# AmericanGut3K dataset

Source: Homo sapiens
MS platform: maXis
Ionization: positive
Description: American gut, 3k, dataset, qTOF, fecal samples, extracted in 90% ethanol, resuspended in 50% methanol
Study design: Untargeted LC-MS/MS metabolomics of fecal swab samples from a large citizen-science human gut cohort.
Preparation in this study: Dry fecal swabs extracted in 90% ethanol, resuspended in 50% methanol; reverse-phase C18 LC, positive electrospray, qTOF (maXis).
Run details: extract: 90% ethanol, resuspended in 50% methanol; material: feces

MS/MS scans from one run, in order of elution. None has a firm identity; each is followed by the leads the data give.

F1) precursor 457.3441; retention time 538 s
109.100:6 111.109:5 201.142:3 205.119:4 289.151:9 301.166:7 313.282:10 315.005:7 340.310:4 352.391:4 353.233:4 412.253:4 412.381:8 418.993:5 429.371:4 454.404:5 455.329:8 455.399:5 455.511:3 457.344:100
Ion formula probably C28H45N2O3+. A better scan would help confirm this.

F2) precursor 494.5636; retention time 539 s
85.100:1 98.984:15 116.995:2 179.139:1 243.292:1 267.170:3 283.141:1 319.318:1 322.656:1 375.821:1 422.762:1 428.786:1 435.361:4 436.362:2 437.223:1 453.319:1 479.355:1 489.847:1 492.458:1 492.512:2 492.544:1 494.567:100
Ion formula probably C34H72N+. A better scan would help confirm this.

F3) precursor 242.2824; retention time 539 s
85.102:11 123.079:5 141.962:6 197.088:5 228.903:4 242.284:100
The ion is C16H36N+. A better scan would help confirm this.

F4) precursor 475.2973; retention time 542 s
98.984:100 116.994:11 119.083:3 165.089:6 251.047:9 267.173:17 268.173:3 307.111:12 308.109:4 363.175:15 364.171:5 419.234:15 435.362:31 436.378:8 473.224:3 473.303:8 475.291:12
Ion formula probably C28H44O4P+. A better scan would help confirm this.
Peaks:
475.291 = C28H44O4P+ precursor
419.234 = C24H36O4P+ (loss of C4H8)
251.047 = C12H12O4P+
98.984 = H4O4P+

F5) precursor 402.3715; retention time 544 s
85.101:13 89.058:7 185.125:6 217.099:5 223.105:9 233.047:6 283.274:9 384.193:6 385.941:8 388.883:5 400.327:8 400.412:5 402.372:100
Ion formula probably C27H48NO+. A better scan would help confirm this.

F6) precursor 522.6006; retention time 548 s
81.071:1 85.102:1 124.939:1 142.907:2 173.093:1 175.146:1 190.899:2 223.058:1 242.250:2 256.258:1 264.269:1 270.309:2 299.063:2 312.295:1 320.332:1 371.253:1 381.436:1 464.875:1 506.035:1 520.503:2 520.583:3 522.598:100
Ion formula probably C36H76N+. A better scan would help confirm this.

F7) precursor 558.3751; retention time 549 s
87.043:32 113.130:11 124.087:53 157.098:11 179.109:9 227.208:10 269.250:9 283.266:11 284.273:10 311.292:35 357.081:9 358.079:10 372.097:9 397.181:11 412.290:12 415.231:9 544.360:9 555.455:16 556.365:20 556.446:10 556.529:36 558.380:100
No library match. No confident formula. By mass alone: 87.043 C4H7O2+.

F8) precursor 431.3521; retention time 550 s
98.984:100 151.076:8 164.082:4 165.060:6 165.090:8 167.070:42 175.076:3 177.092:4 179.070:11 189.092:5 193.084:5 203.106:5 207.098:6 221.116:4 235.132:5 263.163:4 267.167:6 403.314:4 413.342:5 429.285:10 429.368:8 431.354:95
Ion formula probably C28H47O3+. A better scan would help confirm this.

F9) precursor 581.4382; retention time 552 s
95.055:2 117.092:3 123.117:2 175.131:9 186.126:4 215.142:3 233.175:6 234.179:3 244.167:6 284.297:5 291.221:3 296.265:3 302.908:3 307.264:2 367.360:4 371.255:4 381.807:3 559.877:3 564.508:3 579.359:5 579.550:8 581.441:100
Ion formula probably C32H62NaO7+. A better scan would help confirm this.

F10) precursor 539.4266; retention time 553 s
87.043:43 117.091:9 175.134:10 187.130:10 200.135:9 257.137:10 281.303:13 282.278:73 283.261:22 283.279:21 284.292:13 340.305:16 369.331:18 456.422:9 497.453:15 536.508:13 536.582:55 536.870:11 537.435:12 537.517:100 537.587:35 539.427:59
Ion formula probably C30H60NaO6+. This ion alone may not settle the call. Some main peaks are unassigned, so the spectrum may be mixed.

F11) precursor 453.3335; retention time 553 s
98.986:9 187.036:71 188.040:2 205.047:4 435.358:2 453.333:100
Ion formula probably C30H45O3+. A better scan would help confirm this.

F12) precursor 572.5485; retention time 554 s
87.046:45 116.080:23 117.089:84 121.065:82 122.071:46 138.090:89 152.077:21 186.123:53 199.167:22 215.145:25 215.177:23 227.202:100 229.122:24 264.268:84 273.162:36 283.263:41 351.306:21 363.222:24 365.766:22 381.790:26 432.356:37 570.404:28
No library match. No confident formula. By mass alone: 121.065 C8H9O+.

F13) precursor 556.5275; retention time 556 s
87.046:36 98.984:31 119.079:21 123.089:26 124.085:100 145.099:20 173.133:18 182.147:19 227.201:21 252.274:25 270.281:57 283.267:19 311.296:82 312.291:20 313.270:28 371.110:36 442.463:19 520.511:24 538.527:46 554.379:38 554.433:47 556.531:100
The ion is C34H70NO4+. A better scan would help confirm this. Some main peaks are unassigned, so the spectrum may be mixed.

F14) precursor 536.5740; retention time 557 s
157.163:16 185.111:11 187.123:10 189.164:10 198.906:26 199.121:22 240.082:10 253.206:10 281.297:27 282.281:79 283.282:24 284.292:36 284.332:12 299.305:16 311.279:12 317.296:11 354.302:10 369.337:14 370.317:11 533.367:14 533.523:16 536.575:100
Ion formula probably C36H74NO+. A better scan would help confirm this.

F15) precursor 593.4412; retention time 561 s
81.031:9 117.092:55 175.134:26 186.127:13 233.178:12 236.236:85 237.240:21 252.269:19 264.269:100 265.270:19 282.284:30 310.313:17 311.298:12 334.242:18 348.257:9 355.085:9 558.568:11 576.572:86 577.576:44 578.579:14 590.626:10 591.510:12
A weak lead: HexCer 24:1;O3, C30H57NO9, [M+NH4]+. A better scan would help confirm this.
Peaks:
264.269 = C18H34N+
252.269 = C17H34N+
236.236 = C16H30N+
233.178 = C15H23NO+•
186.127 = C13H16N+
175.134 = C9H19O3+
117.092 = C6H13O2+

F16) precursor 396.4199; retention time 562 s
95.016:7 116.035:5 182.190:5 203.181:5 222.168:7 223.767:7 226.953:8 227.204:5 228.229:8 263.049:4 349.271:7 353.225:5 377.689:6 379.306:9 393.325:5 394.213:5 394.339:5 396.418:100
Ion formula probably C26H54NO+. A better scan would help confirm this.

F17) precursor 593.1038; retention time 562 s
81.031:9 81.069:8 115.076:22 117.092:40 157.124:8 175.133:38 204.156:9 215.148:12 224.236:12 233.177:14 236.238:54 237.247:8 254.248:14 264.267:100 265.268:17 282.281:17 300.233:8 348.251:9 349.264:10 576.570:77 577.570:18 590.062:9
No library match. No confident formula. By mass alone: 117.092 C6H13O2+, 115.076 C6H11O2+, 81.069 C6H9+.

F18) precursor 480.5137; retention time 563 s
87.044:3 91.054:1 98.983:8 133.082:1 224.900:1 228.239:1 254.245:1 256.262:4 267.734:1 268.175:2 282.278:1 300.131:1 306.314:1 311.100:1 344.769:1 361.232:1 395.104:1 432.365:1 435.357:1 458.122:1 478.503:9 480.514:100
Ion formula probably C32H66NO+. A better scan would help confirm this.

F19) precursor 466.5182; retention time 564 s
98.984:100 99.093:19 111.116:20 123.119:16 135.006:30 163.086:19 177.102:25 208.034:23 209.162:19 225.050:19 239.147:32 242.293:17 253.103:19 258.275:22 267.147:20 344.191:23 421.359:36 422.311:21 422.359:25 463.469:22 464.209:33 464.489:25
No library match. No confident formula. By mass alone: 111.116 C8H15+.

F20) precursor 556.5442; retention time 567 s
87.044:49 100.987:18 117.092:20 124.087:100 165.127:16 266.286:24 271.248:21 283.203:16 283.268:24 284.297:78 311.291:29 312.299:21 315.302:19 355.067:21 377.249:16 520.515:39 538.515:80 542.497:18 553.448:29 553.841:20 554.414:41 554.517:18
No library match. No confident formula. By mass alone: 117.092 C6H13O2+, 87.044 C4H7O2+.

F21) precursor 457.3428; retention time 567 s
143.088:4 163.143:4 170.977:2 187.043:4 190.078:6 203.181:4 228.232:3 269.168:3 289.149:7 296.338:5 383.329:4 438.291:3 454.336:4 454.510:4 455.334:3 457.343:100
Ion formula probably C28H45N2O3+. A better scan would help confirm this.

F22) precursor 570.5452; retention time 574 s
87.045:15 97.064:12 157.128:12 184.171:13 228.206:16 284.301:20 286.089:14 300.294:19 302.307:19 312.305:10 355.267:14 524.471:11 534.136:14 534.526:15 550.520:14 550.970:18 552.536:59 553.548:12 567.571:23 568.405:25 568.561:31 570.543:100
Ion formula probably C35H72NO4+.
